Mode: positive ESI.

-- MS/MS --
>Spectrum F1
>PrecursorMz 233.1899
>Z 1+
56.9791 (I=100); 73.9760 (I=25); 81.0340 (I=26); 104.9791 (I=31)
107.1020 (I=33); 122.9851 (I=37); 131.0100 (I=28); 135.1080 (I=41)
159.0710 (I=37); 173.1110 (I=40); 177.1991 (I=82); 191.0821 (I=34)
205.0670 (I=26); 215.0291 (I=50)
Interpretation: No confident formula. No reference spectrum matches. RT = 3326 s

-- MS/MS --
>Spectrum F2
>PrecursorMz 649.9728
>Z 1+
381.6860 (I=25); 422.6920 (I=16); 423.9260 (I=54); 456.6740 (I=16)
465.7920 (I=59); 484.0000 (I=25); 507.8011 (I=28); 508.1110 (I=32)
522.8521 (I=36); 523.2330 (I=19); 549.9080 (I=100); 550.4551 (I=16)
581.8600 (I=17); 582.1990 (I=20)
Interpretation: Likely inorganic or metal-containing ion. (p = 0.65). RT = 3327 s

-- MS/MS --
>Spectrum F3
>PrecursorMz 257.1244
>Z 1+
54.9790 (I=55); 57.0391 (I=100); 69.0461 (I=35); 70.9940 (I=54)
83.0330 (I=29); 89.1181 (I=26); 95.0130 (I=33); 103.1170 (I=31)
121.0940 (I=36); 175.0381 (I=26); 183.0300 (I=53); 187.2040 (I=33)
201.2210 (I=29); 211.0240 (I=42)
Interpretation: No confident formula. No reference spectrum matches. RT = 3328 s

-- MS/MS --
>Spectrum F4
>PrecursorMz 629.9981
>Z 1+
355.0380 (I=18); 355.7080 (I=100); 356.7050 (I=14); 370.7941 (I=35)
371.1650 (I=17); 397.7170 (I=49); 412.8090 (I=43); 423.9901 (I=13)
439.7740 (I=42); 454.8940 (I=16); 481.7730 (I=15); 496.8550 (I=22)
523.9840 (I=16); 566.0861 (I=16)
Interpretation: Likely inorganic or metal-containing ion. (p = 0.65). RT = 3329 s

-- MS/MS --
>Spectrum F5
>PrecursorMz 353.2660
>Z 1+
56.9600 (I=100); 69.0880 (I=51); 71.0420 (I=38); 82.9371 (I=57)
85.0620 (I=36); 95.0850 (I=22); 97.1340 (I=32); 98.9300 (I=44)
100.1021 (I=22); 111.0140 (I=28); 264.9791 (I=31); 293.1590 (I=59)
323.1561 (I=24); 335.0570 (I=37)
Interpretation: No confident formula. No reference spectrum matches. RT = 3329 s

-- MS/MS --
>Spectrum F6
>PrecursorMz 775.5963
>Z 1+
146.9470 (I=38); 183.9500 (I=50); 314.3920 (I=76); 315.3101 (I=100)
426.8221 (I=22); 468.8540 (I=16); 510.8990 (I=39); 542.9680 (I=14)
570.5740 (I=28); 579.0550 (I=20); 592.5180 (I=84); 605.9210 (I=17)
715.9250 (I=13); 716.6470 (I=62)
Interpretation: Best ion formula, uncertain: C42H84N2O8P+. RT = 3331 s

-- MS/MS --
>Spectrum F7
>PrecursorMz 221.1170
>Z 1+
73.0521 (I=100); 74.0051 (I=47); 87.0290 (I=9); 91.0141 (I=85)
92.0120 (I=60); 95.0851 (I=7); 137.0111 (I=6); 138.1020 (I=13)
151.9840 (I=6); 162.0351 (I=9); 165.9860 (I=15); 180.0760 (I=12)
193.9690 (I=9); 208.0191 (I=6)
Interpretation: No confident formula. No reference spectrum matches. RT = 3334 s

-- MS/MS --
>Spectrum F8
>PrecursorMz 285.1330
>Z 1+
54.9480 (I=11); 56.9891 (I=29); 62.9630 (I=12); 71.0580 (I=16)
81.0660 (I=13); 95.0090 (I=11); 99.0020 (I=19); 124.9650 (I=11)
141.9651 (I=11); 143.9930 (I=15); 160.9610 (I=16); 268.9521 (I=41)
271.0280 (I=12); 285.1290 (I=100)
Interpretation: No confident formula. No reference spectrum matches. RT = 3336 s

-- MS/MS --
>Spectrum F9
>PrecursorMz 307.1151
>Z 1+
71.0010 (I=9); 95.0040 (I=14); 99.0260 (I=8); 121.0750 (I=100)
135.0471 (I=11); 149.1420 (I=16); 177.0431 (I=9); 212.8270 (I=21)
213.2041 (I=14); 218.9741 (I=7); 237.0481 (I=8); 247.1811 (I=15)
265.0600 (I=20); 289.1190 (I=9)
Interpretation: Best ion formula, uncertain: C14H20NaO6+. Another ion of the same compound would help confirm this. Much of the strong signal is not assigned to this ion. RT = 3336 s

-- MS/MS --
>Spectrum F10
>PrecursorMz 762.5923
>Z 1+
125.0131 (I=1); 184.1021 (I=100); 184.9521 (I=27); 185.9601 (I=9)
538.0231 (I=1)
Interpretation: Best ion formula, uncertain: C42H83NO8P+. What was isolated is the M+2 isotope of that ion. RT = 3337 s

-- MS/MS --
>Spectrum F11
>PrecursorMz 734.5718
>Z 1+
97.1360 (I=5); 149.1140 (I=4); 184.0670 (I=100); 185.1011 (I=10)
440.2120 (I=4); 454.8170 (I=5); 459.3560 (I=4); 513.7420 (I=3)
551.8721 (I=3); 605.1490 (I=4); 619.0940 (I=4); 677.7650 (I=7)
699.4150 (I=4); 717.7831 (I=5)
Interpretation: Best ion formula, uncertain: C40H81NO8P+. Much of the strong signal is not assigned to this ion. RT = 3339 s

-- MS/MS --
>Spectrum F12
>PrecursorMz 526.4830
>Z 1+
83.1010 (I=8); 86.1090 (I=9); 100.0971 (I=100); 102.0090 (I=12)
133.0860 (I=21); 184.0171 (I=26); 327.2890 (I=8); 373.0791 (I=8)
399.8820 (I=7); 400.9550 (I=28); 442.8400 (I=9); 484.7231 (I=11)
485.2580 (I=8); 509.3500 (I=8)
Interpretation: Best ion formula, uncertain: C32H64NO4+. RT = 3342 s

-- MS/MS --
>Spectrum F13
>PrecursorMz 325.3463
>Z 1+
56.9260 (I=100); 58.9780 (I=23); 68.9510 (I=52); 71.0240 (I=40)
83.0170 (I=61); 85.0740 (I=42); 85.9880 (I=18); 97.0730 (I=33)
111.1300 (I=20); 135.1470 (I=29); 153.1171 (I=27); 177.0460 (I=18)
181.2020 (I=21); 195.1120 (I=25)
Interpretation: No confident formula. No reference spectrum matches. RT = 3348 s

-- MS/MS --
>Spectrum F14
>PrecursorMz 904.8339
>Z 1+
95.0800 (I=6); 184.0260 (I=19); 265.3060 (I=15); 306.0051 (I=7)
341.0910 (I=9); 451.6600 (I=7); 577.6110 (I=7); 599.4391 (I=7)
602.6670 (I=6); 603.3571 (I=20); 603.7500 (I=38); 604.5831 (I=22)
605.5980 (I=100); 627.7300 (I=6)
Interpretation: Best ion formula, uncertain: C57H110NO6+. RT = 3353 s

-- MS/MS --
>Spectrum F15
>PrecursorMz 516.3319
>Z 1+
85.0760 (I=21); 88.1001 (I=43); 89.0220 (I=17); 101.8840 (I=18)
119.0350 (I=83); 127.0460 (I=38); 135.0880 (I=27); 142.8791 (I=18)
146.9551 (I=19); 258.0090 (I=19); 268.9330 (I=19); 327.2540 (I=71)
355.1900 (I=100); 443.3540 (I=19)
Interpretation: No confident formula. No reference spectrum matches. RT = 3354 s

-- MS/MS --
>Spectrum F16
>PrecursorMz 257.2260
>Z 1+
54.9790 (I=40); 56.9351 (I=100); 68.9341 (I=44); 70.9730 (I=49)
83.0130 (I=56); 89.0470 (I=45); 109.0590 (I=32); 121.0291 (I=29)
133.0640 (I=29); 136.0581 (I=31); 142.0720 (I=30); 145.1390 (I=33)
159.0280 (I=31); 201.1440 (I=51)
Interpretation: No confident formula. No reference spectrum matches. RT = 3354 s

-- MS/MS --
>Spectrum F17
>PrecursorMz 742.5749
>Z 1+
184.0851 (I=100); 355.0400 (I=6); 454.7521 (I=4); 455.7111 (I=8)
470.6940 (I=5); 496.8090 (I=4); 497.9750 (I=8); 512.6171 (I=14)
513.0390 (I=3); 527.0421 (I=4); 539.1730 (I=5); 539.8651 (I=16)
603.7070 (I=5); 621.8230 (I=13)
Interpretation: Best ion formula, uncertain: C42H81NO7P+. (p = 0.57). RT = 3354 s

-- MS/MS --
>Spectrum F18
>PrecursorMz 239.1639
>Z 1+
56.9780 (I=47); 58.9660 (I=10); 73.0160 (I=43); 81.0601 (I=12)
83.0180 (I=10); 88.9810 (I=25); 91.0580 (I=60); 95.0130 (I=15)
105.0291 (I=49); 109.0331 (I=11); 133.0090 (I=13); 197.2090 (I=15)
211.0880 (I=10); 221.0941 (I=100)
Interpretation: No confident formula. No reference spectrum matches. RT = 3358 s

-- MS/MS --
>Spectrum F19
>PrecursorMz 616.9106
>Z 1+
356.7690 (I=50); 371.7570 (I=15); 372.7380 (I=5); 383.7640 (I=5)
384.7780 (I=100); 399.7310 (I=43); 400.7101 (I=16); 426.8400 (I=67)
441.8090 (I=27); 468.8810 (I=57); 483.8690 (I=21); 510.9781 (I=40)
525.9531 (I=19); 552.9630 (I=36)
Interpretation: Likely inorganic or metal-containing ion. (p = 0.65). RT = 3360 s

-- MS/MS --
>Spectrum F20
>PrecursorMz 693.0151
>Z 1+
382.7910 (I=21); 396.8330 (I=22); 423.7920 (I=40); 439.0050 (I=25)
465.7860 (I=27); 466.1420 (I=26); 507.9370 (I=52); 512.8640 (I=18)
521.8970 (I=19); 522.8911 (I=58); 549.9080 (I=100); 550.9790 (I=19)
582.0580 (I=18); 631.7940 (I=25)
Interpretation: Likely inorganic or metal-containing ion. (p = 0.65). RT = 3363 s

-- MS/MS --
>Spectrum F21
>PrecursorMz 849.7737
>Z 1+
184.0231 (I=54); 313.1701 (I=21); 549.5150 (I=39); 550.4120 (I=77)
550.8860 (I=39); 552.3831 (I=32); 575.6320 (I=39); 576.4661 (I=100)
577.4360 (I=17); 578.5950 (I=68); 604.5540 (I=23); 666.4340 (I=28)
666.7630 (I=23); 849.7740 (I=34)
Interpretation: Best ion formula, uncertain: C53H102NO6+. What was isolated is the M+1 isotope of that ion. RT = 3364 s

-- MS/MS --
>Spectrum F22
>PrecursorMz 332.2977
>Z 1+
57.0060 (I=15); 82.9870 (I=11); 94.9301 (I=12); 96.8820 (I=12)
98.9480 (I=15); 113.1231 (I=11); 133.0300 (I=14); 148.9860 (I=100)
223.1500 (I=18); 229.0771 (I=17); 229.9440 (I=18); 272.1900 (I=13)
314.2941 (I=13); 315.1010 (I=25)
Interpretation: No confident formula. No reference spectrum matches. RT = 3364 s

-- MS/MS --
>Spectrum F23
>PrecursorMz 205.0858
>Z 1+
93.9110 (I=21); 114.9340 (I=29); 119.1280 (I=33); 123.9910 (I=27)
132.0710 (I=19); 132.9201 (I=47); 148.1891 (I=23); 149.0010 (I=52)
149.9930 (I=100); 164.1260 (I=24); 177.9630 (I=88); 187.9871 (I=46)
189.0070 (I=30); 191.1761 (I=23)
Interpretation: No confident formula. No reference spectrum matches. RT = 3364 s

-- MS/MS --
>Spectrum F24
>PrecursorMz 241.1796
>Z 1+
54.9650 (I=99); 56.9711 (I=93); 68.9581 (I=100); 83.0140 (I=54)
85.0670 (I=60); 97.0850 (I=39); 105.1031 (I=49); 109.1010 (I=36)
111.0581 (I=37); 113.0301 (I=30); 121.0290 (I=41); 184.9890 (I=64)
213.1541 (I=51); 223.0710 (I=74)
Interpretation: No confident formula. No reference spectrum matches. RT = 3365 s

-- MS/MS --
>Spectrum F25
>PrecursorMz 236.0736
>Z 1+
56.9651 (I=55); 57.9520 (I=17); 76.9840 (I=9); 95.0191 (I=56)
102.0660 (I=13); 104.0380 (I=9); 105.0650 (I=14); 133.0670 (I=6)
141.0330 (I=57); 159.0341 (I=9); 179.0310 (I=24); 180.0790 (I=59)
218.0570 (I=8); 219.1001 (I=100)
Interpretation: No confident formula. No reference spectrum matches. RT = 3366 s

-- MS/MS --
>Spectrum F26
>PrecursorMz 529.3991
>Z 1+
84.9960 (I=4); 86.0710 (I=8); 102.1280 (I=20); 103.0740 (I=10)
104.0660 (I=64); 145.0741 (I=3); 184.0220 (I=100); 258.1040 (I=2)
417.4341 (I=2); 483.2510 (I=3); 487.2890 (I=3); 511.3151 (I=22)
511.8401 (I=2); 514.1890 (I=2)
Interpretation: No confident formula. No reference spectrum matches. RT = 3369 s

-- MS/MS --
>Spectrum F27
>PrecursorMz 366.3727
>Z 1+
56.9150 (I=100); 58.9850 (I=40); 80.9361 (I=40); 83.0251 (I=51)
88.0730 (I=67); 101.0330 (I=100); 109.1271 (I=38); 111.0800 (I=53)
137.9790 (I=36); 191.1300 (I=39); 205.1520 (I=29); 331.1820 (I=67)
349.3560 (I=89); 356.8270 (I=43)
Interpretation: No confident formula. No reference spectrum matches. RT = 3369 s

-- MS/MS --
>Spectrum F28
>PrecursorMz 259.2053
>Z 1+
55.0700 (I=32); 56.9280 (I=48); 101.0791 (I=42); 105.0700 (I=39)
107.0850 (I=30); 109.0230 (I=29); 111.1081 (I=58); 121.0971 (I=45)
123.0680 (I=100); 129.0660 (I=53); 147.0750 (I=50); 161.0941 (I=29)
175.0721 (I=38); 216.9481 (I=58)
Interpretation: No confident formula. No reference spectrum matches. RT = 3369 s

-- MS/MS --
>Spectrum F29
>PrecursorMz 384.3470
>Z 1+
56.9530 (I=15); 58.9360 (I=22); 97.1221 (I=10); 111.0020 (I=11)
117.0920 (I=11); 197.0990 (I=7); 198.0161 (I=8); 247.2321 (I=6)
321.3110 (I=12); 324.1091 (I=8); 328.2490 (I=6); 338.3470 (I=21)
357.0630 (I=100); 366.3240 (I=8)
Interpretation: Best ion formula, uncertain: C23H46NO3+. Much of the strong signal is not assigned to this ion. RT = 3373 s

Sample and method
Species: Homo sapiens
Acquired on: Orbitrap Eclipse
Material: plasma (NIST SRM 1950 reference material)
Method: MS/MS in quadrupole linear ion trap
Title: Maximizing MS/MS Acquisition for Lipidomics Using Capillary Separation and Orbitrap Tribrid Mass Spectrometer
Keywords: lipidomics, nanoLC, tribrid instrument
Repository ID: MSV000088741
